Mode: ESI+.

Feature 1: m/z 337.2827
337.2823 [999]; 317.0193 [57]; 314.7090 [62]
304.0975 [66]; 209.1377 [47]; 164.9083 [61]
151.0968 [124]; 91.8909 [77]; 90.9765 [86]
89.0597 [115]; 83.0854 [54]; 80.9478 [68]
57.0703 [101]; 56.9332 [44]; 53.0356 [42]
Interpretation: Ion formula C18H38N2NaO2+; adduct and structure open. Another ion of the same compound would help confirm this. tR 5.7 min.

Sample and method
Species: Mus sp.
Acquired on: Q Exactive
Sample: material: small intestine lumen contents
Study: Mice GI lumen contents
